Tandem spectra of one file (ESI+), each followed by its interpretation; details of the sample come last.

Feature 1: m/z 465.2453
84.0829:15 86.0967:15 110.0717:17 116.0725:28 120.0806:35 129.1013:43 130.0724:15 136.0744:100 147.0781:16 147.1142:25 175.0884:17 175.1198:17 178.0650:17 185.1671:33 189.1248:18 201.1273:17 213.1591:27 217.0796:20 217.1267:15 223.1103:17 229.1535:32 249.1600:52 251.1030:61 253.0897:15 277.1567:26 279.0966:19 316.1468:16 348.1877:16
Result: Small ions: 86.0967 C5H12N+. Possible markers: 86.0967 (leucine or isoleucine immonium). No confident formula. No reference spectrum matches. Observed at 205 s.

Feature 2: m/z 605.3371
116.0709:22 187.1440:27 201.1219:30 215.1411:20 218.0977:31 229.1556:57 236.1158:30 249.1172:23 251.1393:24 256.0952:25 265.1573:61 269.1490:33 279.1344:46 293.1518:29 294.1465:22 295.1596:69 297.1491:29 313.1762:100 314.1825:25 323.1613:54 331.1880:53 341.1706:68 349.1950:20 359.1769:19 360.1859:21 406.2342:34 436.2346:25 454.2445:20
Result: C27H49N4O11+; most likely C27H48N4O11 as [M+H]+. No structure assigned. Class: Carboxylic acids and derivatives. (p = 0.88). Observed at 206 s.
Assigned peaks: 406.2342: C23H34O6+•; 360.1859: C13H30NO10+; 359.1769: C11H27N4O9+; 349.1950: C15H29N2O7+; 341.1706: C16H25N2O6+; 331.1880: C20H27O4+; 313.1762: C15H25N2O5+; 297.1491: C19H21O3+; 295.1596: C10H23N4O6+; 293.1518: C20H21O2+; 279.1344: C14H19N2O4+; 269.1490: C13H21N2O4+; 265.1573: C19H21O+; 256.0952: C15H14NO3+; 251.1393: C13H19N2O3+; 249.1172: C8H17N4O5+; 236.1158: C15H14N3+; 229.1556: C11H21N2O3+; 201.1219: C9H17N2O3+; 187.1440: C9H19N2O2+; 116.0709: C5H10NO2+

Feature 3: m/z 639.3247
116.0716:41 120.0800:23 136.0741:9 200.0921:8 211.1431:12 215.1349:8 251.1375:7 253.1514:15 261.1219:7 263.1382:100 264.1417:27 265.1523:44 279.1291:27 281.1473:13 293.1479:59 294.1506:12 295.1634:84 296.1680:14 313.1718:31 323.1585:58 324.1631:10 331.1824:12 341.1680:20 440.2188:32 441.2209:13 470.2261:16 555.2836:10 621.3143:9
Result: Best ion formula, uncertain: C30H47N4O11+. (p = 0.71). Observed at 210 s.
Structure candidates for C30H46N4O11 [M+H]+, most likely first: 0.11 CC(C)CC(NC(=O)C(NCC(=O)C(O)C(O)C(O)CO)C(C)O)C(=O)NC(Cc1ccccc1)C(=O)N1CCCC1C(=O)O (in silico); 0.06 CCC(C)C(NC(=O)C(NCC(=O)C(O)C(O)C(O)CO)C(C)O)C(=O)NC(Cc1ccccc1)C(=O)N1CCCC1C(=O)O (in silico); 0.83 something else
Assigned peaks: 621.3143: C30H45N4O10+ loss of H2O; 555.2836: C29H39N4O7+ loss of CH8O4; 440.2188: C26H32O6+•; 331.1824: C10H27N4O8+; 323.1585: C16H23N2O5+; 313.1718: C10H25N4O7+; 295.1634: C15H23N2O4+; 293.1479: C15H21N2O4+; 281.1473: C14H21N2O4+; 279.1291: C9H19N4O6+; 265.1523: C14H21N2O3+; 263.1382: C14H19N2O3+; 261.1219: C14H17N2O3+; 251.1375: C13H19N2O3+; 211.1431: C11H19N2O2+; 200.0921: C9H14NO4+

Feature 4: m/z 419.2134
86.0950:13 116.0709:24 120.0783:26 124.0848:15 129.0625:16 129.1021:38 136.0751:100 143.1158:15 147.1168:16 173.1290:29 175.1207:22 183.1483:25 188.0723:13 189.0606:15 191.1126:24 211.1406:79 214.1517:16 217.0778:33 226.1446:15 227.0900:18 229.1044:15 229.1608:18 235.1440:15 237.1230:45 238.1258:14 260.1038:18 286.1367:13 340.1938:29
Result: Small ions: 147.1168 C11H15+, 116.0709 C5H10NO2+, 86.0950 C5H12N+. No confident formula. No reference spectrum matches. Observed at 210 s.

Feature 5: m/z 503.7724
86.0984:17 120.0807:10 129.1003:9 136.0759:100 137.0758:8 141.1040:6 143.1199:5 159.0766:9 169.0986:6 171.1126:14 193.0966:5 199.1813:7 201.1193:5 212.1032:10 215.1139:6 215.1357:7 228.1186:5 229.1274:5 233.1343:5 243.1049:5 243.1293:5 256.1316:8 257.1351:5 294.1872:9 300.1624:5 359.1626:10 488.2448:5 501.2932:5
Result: Small ions: 136.0759 C8H10NO+. Possible markers: 136.0759 (tyrosine immonium). No confident formula. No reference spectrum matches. Observed at 216 s.

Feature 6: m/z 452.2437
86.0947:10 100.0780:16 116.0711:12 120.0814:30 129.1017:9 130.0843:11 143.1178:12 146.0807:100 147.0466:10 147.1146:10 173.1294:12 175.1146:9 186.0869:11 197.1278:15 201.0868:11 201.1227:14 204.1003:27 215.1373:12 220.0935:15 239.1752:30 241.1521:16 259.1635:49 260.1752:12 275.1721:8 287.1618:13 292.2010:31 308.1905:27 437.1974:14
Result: Small ions: 146.0807 C6H12NO3+, 116.0711 C5H10NO2+. No confident formula. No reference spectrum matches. Observed at 218 s.

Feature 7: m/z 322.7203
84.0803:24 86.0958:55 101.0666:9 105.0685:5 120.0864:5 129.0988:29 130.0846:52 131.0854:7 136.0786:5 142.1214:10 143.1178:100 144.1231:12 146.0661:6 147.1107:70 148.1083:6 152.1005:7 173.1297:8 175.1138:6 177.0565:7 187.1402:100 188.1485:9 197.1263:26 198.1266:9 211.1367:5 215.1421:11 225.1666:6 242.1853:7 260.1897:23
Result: Small ions: 86.0958 C5H12N+, 84.0803 C5H10N+. Possible markers: 86.0958 (leucine or isoleucine immonium), 84.0803 (lysine or pipecolate immonium). No confident formula. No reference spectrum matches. Observed at 224 s.

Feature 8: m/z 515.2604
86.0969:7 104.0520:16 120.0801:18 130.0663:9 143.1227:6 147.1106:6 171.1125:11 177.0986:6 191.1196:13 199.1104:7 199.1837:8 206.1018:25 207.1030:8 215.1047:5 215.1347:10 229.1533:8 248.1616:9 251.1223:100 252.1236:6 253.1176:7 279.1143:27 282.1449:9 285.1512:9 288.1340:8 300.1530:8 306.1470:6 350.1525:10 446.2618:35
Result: Small ions: 86.0969 C5H12N+. No confident formula. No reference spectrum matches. Observed at 226 s.

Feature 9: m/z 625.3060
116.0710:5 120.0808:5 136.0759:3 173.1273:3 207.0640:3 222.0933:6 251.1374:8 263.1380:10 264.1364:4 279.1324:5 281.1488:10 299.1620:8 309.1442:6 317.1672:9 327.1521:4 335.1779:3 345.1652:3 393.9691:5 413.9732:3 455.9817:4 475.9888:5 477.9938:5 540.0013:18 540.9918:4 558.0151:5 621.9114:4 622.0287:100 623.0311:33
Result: C29H45N4O11+; most likely C29H44N4O11 as [M+H]+. No structure assigned. Some main peaks are unassigned, so the spectrum may be mixed. Observed at 227 s.

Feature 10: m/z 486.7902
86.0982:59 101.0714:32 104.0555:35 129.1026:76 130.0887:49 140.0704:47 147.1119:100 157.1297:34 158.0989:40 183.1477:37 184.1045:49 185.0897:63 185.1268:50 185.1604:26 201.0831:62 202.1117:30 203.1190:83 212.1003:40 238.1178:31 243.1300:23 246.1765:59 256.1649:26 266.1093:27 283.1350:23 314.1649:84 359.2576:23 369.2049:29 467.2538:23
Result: Small ions: 147.1119 C6H15N2O2+, 129.1026 C6H13N2O+, 101.0714 C4H9N2O+. No confident formula. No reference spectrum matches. Observed at 228 s.

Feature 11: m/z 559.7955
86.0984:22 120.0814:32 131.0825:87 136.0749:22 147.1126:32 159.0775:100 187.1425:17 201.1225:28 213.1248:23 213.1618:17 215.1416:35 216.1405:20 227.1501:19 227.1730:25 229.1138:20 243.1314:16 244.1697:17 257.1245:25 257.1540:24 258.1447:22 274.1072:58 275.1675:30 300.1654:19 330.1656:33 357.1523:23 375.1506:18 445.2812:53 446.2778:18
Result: No confident formula. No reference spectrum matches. Observed at 229 s.

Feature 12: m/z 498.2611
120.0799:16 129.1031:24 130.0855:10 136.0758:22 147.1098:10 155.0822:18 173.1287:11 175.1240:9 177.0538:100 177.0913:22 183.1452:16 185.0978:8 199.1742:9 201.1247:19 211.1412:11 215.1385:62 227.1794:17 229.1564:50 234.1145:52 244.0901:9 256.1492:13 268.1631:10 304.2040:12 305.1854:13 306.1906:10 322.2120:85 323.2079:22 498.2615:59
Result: [M+H]+ of C27H35N3O6; probably Di-feruloyl-spermidine, COc1cc(C=CC(=O)NCCCCNCCCNC(=O)C=Cc2ccc(O)c(OC)c2)ccc1O or a near isomer. A better scan would help confirm this. (p = 0.76). Observed at 230 s.
Structure candidates for C27H35N3O6 [M+H]+, most likely first: 0.44 Di-feruloyl-spermidine, COc1cc(C=CC(=O)NCCCCNCCCNC(=O)C=Cc2ccc(O)c(OC)c2)ccc1O; 0.08 COc1cc(C=CC(=O)NCCCN(CCCCN)C(=O)C=Cc2ccc(O)c(OC)c2)ccc1O; 0.06 COc1cc(C=CC(=O)NCCCCN(CCCN)C(=O)C=Cc2ccc(O)c(OC)c2)ccc1O; 0.03 COc1cc(C=CC(=O)N(CCCCNCCCN)C(=O)C=Cc2ccc(O)c(OC)c2)ccc1O; 0.39 something else
Assigned peaks: 498.2615: C27H36N3O6+ precursor; 323.2079: C18H29NO4+•; 322.2120: C17H28N3O3+; 306.1906: C14H28NO6+; 305.1854: C17H25N2O3+; 304.2040: C22H26N+; 268.1631: C13H22N3O3+; 256.1492: C8H22N3O6+; 244.0901: C9H14N3O5+; 234.1145: C16H14N2+•; 227.1794: C17H23+; 215.1385: C10H19N2O3+; 201.1247: C12H15N3+•; 177.0913: C11H13O2+; 177.0538: C10H9O3+; 173.1287: C8H17N2O2+; 155.0822: C7H11N2O2+; 136.0758: C8H10NO+; 130.0855: C6H12NO2+

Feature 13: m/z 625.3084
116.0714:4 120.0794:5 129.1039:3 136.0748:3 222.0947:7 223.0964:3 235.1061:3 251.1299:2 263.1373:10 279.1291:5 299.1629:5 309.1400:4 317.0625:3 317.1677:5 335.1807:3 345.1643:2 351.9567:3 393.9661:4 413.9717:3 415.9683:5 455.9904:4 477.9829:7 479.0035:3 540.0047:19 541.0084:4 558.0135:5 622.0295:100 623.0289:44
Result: C29H45N4O11+; most likely C29H44N4O11 as [M+H]+. No structure assigned. Some main peaks are unassigned, so the spectrum may be mixed. Observed at 230 s.

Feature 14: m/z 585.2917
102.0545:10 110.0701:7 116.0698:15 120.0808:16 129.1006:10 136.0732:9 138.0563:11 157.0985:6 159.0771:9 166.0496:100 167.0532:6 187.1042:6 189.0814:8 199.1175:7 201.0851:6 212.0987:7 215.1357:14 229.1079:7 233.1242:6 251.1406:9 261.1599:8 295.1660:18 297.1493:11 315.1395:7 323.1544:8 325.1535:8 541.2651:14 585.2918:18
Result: Small ions: 116.0698 C5H10NO2+, 102.0545 C4H8NO2+. No confident formula. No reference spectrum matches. Observed at 242 s.

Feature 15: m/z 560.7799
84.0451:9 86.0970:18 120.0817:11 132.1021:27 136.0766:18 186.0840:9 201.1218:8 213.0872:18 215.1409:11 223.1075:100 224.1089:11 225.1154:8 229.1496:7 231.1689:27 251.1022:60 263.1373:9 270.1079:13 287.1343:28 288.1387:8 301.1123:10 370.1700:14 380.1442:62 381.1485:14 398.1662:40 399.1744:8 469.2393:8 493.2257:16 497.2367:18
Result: Small ions: 132.1021 C6H14NO2+, 86.0970 C5H12N+, 84.0451 C4H6NO+. Possible markers: 86.0970 (leucine or isoleucine immonium). No confident formula. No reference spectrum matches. Observed at 245 s.

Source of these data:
Organism: Mus musculus
Instrument: maXis
This injection: health: healthy; treatment: gavage of Tyrosocholic acid; background: antibiotic treated (ampicillin, vancomycin, neomycin, metronidazole); extract: methanol-water (7:3); material: caecum; method: C18 reverse phase, ESI positive, maXis Impact HD
Dataset: Antibiotic Mice All Tissue
Keywords: Antibiotics, Bile Acids, Mice tissue
